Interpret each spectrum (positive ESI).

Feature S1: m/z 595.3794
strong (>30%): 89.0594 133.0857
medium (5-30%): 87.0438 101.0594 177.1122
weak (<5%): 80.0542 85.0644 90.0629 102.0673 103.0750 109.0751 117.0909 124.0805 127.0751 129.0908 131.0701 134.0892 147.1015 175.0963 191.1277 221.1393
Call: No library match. No confident formula. By mass alone: 89.0594 C4H9O2+, 87.0438 C4H7O2+. Commonly read as 89.0594 (polyethylene glycol unit), though other structures fit. RT = 6.8 min

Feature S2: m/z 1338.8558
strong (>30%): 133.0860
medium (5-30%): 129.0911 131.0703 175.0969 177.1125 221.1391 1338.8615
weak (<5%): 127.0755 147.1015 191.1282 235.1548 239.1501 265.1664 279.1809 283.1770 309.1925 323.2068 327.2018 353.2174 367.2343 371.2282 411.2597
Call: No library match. No confident formula. By mass alone: 131.0703 C6H11O3+, 129.0911 C7H13O2+. RT = 7.0 min

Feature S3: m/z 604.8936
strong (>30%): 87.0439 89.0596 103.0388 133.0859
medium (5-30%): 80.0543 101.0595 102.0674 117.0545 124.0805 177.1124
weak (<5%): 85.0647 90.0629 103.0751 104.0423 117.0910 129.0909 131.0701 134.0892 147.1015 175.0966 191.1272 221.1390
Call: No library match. No confident formula. By mass alone: 117.0545 C5H9O3+, 103.0388 C4H7O3+, 101.0595 C5H9O2+, 89.0596 C4H9O2+, 87.0439 C4H7O2+. Commonly read as 89.0596 (polyethylene glycol unit), though other structures fit. RT = 7.2 min

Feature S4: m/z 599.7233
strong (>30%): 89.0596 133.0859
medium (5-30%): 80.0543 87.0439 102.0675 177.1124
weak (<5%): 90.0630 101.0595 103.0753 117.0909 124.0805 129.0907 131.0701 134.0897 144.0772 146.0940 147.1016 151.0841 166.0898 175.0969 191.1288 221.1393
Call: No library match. No confident formula. By mass alone: 89.0596 C4H9O2+, 87.0439 C4H7O2+. Commonly read as 89.0596 (polyethylene glycol unit), though other structures fit. RT = 7.3 min

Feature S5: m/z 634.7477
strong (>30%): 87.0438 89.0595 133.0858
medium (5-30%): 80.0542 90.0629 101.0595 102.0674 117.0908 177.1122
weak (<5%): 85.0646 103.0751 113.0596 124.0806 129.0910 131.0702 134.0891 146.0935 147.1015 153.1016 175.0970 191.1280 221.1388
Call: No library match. No confident formula. By mass alone: 117.0908 C6H13O2+, 89.0595 C4H9O2+, 87.0438 C4H7O2+. Commonly read as 89.0595 (polyethylene glycol unit), though other structures fit. RT = 7.3 min

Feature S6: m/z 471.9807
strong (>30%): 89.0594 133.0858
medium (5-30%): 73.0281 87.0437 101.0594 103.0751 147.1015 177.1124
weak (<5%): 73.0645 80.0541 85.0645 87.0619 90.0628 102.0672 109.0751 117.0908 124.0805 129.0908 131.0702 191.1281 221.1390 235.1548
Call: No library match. No confident formula. By mass alone: 147.1015 C7H15O3+, 89.0594 C4H9O2+, 87.0437 C4H7O2+, 73.0281 C3H5O2+. Commonly read as 89.0594 (polyethylene glycol unit), though other structures fit. RT = 7.3 min

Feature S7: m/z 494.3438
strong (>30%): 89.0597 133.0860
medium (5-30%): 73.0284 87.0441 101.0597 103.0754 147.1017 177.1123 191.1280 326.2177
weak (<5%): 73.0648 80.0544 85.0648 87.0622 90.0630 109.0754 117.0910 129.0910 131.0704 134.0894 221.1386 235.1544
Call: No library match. Tentative formulas, best first: C23H48N3O8+ (95% of fragment height). By mass alone: 147.1017 C7H15O3+, 103.0754 C5H11O2+, 101.0597 C5H9O2+, 89.0597 C4H9O2+, 87.0441 C4H7O2+, 73.0284 C3H5O2+. Commonly read as 89.0597 (polyethylene glycol unit), though other structures fit. RT = 7.4 min

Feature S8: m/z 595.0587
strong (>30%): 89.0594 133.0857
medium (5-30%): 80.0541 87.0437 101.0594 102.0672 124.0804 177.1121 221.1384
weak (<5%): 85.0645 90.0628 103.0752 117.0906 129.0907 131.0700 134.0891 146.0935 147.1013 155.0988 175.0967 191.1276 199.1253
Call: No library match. Tentative formulas, best first: C16H25N2O18P2+ (88% of fragment height). By mass alone: 89.0594 C4H9O2+, 87.0437 C4H7O2+. Commonly read as 89.0594 (polyethylene glycol unit), though other structures fit. RT = 7.5 min

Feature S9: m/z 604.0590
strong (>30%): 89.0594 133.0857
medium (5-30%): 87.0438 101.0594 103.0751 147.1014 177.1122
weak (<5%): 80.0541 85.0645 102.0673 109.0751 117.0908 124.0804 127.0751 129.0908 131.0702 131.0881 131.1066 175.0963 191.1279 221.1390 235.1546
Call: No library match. No confident formula. By mass alone: 147.1014 C7H15O3+, 89.0594 C4H9O2+, 87.0438 C4H7O2+. Commonly read as 89.0594 (polyethylene glycol unit), though other structures fit. RT = 7.5 min

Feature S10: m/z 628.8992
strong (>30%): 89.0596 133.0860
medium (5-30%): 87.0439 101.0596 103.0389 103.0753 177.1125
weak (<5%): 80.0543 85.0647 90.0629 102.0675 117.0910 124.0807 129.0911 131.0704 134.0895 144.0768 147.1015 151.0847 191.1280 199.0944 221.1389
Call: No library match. No confident formula. By mass alone: 103.0753 C5H11O2+, 103.0389 C4H7O3+, 101.0596 C5H9O2+, 89.0596 C4H9O2+, 87.0439 C4H7O2+. Commonly read as 89.0596 (polyethylene glycol unit), though other structures fit. RT = 7.6 min

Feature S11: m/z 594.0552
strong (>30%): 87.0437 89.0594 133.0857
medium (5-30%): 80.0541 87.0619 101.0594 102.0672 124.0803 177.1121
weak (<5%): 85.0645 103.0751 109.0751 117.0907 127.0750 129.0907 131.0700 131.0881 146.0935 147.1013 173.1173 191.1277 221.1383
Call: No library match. Tentative formulas, best first: C18H21NNaO20+ (84% of fragment height). By mass alone: 89.0594 C4H9O2+, 87.0437 C4H7O2+. Commonly read as 89.0594 (polyethylene glycol unit), though other structures fit. RT = 7.7 min

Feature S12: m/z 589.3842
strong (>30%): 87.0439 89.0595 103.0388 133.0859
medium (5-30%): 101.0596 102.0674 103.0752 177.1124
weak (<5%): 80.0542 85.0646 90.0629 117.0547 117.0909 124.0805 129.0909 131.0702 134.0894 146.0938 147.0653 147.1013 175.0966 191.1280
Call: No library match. Tentative formulas, best first: C33H53N2O7+ (88% of fragment height). By mass alone: 103.0752 C5H11O2+, 103.0388 C4H7O3+, 101.0596 C5H9O2+, 89.0595 C4H9O2+, 87.0439 C4H7O2+. Commonly read as 89.0595 (polyethylene glycol unit), though other structures fit. RT = 7.7 min

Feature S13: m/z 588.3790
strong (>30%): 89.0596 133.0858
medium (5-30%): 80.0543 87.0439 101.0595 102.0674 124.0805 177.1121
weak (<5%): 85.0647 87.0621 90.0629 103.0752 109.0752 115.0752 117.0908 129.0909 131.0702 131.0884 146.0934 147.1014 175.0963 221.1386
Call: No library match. Tentative formulas, best first: C27H58NO10S+ (82% of fragment height). If C27H58NO10S+: peaks explained: 177.1121 C8H17O4+, 101.0595 C5H9O2+, 89.0596 C4H9O2+, 87.0439 C4H7O2+. RT = 7.8 min

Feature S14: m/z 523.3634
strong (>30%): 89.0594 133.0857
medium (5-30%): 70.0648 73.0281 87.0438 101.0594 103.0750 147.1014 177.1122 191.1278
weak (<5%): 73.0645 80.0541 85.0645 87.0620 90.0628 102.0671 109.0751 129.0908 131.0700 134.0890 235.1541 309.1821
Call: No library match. No confident formula. By mass alone: 147.1014 C7H15O3+, 89.0594 C4H9O2+, 87.0438 C4H7O2+, 73.0281 C3H5O2+, 70.0648 C4H8N+. Commonly read as 89.0594 (polyethylene glycol unit), though other structures fit. RT = 7.8 min

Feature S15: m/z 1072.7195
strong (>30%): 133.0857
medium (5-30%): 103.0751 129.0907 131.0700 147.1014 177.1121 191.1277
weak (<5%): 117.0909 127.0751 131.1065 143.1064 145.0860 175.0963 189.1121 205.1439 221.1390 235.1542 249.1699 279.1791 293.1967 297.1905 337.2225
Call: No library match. No confident formula. By mass alone: 147.1014 C7H15O3+. RT = 7.8 min

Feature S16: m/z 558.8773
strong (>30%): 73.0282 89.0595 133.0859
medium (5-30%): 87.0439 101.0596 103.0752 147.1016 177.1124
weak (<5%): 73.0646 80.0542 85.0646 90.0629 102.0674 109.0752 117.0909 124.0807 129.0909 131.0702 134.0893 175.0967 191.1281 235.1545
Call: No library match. No confident formula. By mass alone: 147.1016 C7H15O3+, 103.0752 C5H11O2+, 101.0596 C5H9O2+, 89.0595 C4H9O2+, 87.0439 C4H7O2+, 73.0282 C3H5O2+. Commonly read as 89.0595 (polyethylene glycol unit), though other structures fit. RT = 7.9 min

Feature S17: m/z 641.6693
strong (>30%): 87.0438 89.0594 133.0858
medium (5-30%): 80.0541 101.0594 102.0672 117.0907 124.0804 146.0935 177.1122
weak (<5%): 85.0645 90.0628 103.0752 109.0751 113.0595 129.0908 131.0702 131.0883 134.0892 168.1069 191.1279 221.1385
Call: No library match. No confident formula. By mass alone: 89.0594 C4H9O2+, 87.0438 C4H7O2+. Commonly read as 89.0594 (polyethylene glycol unit), though other structures fit. RT = 7.9 min

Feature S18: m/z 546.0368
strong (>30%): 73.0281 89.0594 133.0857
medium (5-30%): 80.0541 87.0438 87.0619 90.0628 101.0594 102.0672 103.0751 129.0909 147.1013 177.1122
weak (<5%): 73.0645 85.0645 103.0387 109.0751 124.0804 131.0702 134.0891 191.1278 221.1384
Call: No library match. No confident formula. By mass alone: 129.0909 C7H13O2+, 89.0594 C4H9O2+, 87.0438 C4H7O2+, 73.0281 C3H5O2+. Commonly read as 89.0594 (polyethylene glycol unit), though other structures fit. RT = 7.9 min

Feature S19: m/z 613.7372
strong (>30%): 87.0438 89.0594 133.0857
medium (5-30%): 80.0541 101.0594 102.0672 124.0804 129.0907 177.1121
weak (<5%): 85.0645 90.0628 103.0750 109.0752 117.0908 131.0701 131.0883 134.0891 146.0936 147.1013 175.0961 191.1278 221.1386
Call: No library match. No confident formula. By mass alone: 89.0594 C4H9O2+, 87.0438 C4H7O2+. Commonly read as 89.0594 (polyethylene glycol unit), though other structures fit. RT = 8.0 min

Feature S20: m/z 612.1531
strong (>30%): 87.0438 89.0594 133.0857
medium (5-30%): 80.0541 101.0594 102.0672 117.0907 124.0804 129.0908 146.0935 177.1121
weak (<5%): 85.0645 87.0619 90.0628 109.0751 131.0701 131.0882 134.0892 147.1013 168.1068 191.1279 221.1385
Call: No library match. No confident formula. By mass alone: 129.0908 C7H13O2+, 89.0594 C4H9O2+, 87.0438 C4H7O2+. Commonly read as 89.0594 (polyethylene glycol unit), though other structures fit. RT = 8.0 min

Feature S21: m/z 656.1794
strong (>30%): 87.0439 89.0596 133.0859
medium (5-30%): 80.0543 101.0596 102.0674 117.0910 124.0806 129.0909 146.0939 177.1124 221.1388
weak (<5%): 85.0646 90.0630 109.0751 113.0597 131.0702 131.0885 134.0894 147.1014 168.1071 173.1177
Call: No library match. No confident formula. By mass alone: 129.0909 C7H13O2+, 117.0910 C6H13O2+, 101.0596 C5H9O2+, 89.0596 C4H9O2+, 87.0439 C4H7O2+. Commonly read as 89.0596 (polyethylene glycol unit), though other structures fit. RT = 8.1 min

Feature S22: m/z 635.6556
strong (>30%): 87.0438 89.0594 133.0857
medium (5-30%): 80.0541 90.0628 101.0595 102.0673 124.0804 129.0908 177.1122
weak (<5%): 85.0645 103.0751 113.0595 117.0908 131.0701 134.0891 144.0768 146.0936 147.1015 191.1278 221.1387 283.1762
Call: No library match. No confident formula. By mass alone: 129.0908 C7H13O2+, 89.0594 C4H9O2+, 87.0438 C4H7O2+. Commonly read as 89.0594 (polyethylene glycol unit), though other structures fit. RT = 8.1 min

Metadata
Species: Burkholderia
MS platform: Orbitrap ID-X
Method: Orbitrap ID-X LC-MS/MS
Extract: XAD resin
Medium: M20
Data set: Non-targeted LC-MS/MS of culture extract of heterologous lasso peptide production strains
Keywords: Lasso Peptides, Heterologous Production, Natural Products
